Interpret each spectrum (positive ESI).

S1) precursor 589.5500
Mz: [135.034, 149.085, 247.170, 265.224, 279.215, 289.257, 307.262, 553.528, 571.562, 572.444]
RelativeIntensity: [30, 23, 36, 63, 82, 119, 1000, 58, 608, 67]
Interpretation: The ion is C39H73O3+. This scan alone may not settle the call. Elutes at 53.3 min.

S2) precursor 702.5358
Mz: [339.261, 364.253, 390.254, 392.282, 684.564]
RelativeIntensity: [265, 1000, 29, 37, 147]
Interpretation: The ion is C39H77NO7P+. This scan alone may not settle the call. Elutes at 52.6 min.

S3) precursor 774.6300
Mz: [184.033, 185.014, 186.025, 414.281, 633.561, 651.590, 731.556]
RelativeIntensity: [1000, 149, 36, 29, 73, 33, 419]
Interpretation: Tentative composition C44H89NO7P+. Elutes at 49.6 min.

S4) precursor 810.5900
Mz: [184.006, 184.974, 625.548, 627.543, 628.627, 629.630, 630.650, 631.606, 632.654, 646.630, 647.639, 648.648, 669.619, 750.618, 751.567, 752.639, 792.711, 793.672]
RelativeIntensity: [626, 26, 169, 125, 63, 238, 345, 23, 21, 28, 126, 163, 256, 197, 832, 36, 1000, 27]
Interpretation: Tentative composition C46H85NO8P+. This scan alone may not settle the call. Elutes at 54.1 min.

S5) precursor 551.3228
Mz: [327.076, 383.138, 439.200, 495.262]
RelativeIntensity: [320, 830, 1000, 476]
annotation: ["C18H16O4P+", "C22H24O4P+", "C26H32O4P+", "C30H40O4P+ loss of C4H8"]
Interpretation: [M+H]+ of C34H47O4P; a weak lead is bis(2,4-ditert-butylphenyl) phenyl phosphate, CC(C)(C)c1ccc(OP(=O)(Oc2ccccc2)Oc2ccc(C(C)(C)C)cc2C(C)(C)C)c(C(C)(C)C)c1 or something close to it. Likely class: Organic phosphoric acids and derivatives. Confidence 0.52. Elutes at 47.2 min.
Chance of each structure for C34H47O4P [M+H]+: bis(2,4-ditert-butylphenyl) phenyl phosphate, CC(C)(C)c1ccc(OP(=O)(Oc2ccccc2)Oc2ccc(C(C)(C)C)cc2C(C)(C)C)c(C(C)(C)C)c1 0.34; other 0.66

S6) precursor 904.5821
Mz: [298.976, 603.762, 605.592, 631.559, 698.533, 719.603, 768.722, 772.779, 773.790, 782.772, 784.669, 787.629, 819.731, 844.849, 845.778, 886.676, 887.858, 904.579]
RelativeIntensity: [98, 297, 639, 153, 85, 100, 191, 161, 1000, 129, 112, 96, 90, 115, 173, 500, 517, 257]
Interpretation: Tentative composition C47H87NO13P+. Much of the strong signal is not assigned to this ion. Elutes at 52.2 min.

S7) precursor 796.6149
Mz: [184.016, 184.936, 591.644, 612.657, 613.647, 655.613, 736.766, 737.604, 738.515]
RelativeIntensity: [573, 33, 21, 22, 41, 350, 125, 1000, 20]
annotation: [null, null, null, null, null, null, null, "C44H84NO5P+•", null]
Interpretation: Tentatively the lipid PC O-38:4 (C46H86NO7P, [M+H]+). Confidence 0.60. Elutes at 53.7 min.

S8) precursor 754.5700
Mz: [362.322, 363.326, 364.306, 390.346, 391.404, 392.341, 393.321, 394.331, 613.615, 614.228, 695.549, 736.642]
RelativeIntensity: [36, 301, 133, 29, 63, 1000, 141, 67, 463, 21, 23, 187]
annotation: [null, null, null, null, null, null, "C24H43NO3+•", null, null, null, null, null]
Interpretation: The ion is C43H81NO7P+. Likely class: Glycerophospholipids. This scan alone may not settle the call. Confidence 0.98. Elutes at 50.8 min.

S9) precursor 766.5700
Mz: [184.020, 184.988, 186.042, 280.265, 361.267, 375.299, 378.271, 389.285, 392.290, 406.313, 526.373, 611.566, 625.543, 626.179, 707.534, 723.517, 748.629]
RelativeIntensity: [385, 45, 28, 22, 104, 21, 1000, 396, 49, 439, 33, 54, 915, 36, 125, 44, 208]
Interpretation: Tentative composition C44H81NO7P+. Elutes at 50.3 min.

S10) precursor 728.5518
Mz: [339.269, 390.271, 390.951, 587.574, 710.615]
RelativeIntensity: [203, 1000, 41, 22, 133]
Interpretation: The ion is C41H79NO7P+. This scan alone may not settle the call. Elutes at 48.0 min.

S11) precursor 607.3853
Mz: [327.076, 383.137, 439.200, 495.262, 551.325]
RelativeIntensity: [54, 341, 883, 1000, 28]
annotation: ["C18H16O4P+", "C22H24O4P+", "C26H32O4P+", "C30H40O4P+", null]
Interpretation: C38H56O4P+; most likely C38H55O4P as [M+H]+. No structure assigned. Likely class: Organic phosphoric acids and derivatives. Confidence 0.87. Elutes at 48.1 min.
Chance of each structure for C38H55O4P [M+H]+: CC(C)(C)c1ccc(OP(=O)(Oc2ccc(C(C)(C)C)cc2C(C)(C)C)Oc2ccc(C(C)(C)C)cc2C(C)(C)C)cc1 (in silico) 0.16; (2-tert-butylphenyl) bis(2,4-ditert-butylphenyl) phosphate, CC(C)(C)c1ccc(OP(=O)(Oc2ccccc2C(C)(C)C)Oc2ccc(C(C)(C)C)cc2C(C)(C)C)c(C(C)(C)C)c1 0.04; other 0.80

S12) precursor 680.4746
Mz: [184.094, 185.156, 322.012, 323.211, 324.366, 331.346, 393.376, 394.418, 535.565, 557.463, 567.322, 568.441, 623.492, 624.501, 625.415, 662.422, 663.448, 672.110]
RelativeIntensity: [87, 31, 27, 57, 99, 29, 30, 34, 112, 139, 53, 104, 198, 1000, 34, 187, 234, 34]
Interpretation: Tentative composition C42H67NO4P+. Another ion of the same compound would help confirm this. Elutes at 47.0 min.

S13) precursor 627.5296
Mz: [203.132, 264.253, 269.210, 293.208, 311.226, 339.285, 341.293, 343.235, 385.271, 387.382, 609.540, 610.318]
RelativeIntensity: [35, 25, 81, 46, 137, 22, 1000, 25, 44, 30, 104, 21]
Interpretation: Tentative composition C41H71O4+. Much of the strong signal is not assigned to this ion. Elutes at 53.0 min.

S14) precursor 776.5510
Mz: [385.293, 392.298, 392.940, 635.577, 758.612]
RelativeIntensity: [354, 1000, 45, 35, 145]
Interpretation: Tentative composition C45H79NO7P+. Elutes at 48.1 min.

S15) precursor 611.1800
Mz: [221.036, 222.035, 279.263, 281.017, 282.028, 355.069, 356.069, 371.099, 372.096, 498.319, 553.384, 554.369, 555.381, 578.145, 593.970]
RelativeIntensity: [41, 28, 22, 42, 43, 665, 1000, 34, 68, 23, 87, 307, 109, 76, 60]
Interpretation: Likely siloxane background ion. This scan alone may not settle the call. Confidence 0.93. Elutes at 47.6 min.

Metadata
Organism or sample type: Homo sapiens
Instrument: LTQ Orbitrap Velos
Preparation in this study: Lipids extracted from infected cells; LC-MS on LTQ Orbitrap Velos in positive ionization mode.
Treatment: icSARS-CoV delta ORF6 mutant infection
Strain: 2B4
Method: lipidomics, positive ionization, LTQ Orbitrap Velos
Dose: MOI 5
Time: 60 h post-infection
Material: cells
Dataset: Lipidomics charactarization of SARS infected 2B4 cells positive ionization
